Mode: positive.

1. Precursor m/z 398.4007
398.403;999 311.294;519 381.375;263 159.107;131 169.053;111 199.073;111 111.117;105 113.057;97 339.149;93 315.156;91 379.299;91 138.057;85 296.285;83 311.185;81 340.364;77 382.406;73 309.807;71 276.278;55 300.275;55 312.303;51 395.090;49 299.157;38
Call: Mass differences fit NH3 to 381.375. Formula candidates: C25H52NO2+, score 0.73. The first would be C25H51NO2 as [M+H]+. Assuming C25H52NO2+: fragments: 381.375 C25H49O2+, 311.294 C20H39O2+, 111.117 C8H15+. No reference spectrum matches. Eluted at 527 s.

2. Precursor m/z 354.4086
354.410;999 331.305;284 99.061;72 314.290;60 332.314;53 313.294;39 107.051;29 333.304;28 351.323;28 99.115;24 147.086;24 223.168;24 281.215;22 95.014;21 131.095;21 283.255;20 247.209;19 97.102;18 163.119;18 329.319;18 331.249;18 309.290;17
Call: Best ion formula, uncertain: C24H52N+. Eluted at 450 s.

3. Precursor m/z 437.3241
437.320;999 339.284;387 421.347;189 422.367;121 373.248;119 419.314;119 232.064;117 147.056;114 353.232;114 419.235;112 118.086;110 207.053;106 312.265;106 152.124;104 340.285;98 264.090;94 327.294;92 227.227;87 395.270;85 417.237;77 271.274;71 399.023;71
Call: Mass differences fit H2O to 419.314. Low-mass fragments fit 118.086 C5H12NO2+. Formula: undetermined. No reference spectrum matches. Eluted at 421 s.

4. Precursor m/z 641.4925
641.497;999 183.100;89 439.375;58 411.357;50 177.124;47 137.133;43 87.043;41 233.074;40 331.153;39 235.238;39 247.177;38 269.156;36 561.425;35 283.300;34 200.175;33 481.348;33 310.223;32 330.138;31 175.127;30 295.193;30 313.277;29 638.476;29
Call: Low-mass fragments fit 137.133 C10H17+, 87.043 C4H7O2+. Formula: undetermined. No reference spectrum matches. Eluted at 539 s.

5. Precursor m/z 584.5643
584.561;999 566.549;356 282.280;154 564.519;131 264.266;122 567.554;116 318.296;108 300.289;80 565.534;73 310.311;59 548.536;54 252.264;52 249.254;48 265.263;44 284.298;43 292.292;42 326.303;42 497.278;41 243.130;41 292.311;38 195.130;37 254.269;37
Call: Likely formula C36H73NO4 ([M+H]+, ion C36H74NO4+). Likely class: Sphingolipids. (p = 0.78). Eluted at 586 s.
Annotated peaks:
  584.561: C36H74NO4+ (precursor)
  566.549: C36H72NO3+ loss of H2O
  548.536: C36H70NO2+ loss of 2 H2O
  326.303: C20H40NO2+
  310.311: C20H40NO+
  300.289: C18H38NO2+
  282.280: C18H36NO+
  264.266: C18H34N+

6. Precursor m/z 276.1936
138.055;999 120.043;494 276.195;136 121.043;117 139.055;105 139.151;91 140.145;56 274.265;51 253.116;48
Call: Likely Menthyl anthranilate, CC1CCC(C(C)C)C(OC(=O)c2ccccc2N)C1 (C17H25NO2, [M+H]+). Likely class: Prenol lipids. (p = 0.74). Eluted at 426 s.
Annotated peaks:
  276.195: C17H26NO2+ (precursor)
  139.055: C11H7+ loss of C6H19NO2
  138.055: C7H8NO2+ (piece *OC(=O)c1ccccc1N)
Candidates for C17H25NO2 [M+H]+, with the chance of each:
  Menthyl anthranilate, CC1CCC(C(C)C)C(OC(=O)c2ccccc2N)C1 74%
  Citronellyl anthranilate, CC(C)=CCCC(C)CCOC(=O)c1ccccc1N 5%
  not listed 21%

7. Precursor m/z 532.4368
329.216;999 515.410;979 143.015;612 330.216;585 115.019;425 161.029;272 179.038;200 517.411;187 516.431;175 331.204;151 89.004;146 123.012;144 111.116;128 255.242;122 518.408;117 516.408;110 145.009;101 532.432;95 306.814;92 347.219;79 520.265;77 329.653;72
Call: Best ion formula, uncertain: C33H58NO4+. Much of the strong signal is not assigned to this ion. Eluted at 583 s.

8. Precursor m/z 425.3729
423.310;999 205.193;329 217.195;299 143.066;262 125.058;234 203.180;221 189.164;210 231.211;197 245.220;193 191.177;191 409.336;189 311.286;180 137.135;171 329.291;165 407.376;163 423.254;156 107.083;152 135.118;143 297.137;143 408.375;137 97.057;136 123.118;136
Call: Low-mass fragments fit 123.118 C9H15+. Formula: undetermined. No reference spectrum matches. Eluted at 486 s.

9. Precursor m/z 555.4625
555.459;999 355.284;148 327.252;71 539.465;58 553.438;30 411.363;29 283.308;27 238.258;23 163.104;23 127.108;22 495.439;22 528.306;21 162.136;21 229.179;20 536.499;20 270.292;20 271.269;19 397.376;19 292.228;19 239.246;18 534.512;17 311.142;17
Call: Best ion formula, uncertain: C33H63O6+. Eluted at 542 s.

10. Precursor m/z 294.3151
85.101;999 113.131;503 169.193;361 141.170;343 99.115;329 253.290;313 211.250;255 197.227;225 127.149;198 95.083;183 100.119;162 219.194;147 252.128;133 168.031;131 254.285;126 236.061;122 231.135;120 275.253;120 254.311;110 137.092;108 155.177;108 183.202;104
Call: Ion formula C20H40N+; adduct and structure open. Eluted at 509 s.

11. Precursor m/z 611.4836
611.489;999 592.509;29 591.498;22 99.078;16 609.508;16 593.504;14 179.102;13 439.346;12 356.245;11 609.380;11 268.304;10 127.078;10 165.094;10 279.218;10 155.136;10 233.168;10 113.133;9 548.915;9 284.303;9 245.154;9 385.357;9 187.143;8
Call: Low-mass fragments fit 113.133 C8H17+. Formula: undetermined. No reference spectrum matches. Eluted at 554 s.

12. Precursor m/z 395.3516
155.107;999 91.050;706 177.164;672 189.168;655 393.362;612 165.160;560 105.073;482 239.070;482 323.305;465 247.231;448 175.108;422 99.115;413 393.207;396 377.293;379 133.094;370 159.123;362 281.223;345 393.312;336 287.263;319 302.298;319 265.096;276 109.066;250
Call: Low-mass fragments fit 159.123 C6H15N4O+, 155.107 C9H15O2+. Formula: undetermined. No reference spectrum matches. Eluted at 530 s.

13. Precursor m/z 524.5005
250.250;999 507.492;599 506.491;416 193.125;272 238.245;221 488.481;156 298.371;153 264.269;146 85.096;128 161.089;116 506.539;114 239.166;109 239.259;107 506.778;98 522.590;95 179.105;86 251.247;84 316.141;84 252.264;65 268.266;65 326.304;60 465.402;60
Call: Best ion formula, uncertain: C33H66NO3+. Much of the strong signal is not assigned to this ion. Eluted at 559 s.

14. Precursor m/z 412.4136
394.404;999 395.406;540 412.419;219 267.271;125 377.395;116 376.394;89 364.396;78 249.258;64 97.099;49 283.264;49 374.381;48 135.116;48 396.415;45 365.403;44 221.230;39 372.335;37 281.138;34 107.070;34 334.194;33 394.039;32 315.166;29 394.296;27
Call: Likely formula C26H53NO2 ([M+H]+, ion C26H54NO2+). (p = 0.83). Eluted at 443 s.
Annotated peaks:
  412.419: C26H54NO2+ (precursor)
  394.404: C26H52NO+ loss of H2O
  376.394: C26H50N+ loss of 2 H2O
  283.264: C18H35O2+ loss of C8H19N
  135.116: C10H15+

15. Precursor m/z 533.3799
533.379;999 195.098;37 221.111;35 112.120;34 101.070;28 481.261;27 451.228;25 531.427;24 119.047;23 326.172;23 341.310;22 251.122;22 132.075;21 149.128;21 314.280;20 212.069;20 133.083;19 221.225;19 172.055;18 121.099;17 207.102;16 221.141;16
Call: Low-mass fragments fit 101.070 C4H9N2O+. Formula: undetermined. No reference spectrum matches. Eluted at 490 s.

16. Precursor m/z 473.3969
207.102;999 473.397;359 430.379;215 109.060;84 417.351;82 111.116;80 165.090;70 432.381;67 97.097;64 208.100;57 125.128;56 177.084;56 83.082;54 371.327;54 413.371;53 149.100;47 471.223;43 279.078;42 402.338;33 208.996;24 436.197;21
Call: Tentatively alpha-TOCHOPHERYL ACETATE, CC(=O)Oc1c(C)c(C)c2c(c1C)CCC(C)(CCCC(C)CCCC(C)CCCC(C)C)O2 or a related isomer (C31H52O3, [M+H]+). Likely class: Prenol lipids. (p = 0.60). Eluted at 577 s.
Annotated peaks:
  473.397: C31H53O3+ (precursor)
  430.379: C29H50O2+•
  371.327: C26H43O+ loss of C5H10O2
  207.102: C12H15O3+
  165.090: C10H13O2+
  111.116: C8H15+
Candidates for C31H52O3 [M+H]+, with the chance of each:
  alpha-TOCHOPHERYL ACETATE, CC(=O)Oc1c(C)c(C)c2c(c1C)CCC(C)(CCCC(C)CCCC(C)CCCC(C)C)O2 39%
  CCC(C)CCCC(C)CCCC(C)CCC1(C)CCc2c(C)c(OC(C)=O)c(C)c(C)c2O1 8%
  Cc1c(C)c2c(c(C)c1OCC=O)CCC(C)(CCCC(C)CCCC(C)CCCC(C)C)O2 5%
  CCC(CCCC(C)CCCC(C)C)CCC1(C)CCc2c(C)c(OC(C)=O)c(C)c(C)c2O1 5%
  CC(=O)Oc1c(C)c(C)c2c(c1C)CCC(C)(CCCCC(C)CCCC(C)CCC(C)C)O2 4%
  not listed 39%

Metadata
Species: Homo sapiens
MS platform: maXis
Study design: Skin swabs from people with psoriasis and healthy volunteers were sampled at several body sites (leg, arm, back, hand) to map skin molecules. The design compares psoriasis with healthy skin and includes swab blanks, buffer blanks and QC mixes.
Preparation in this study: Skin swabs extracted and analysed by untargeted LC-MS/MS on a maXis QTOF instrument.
Material: skin swab
Clinical group: psoriasis
Title: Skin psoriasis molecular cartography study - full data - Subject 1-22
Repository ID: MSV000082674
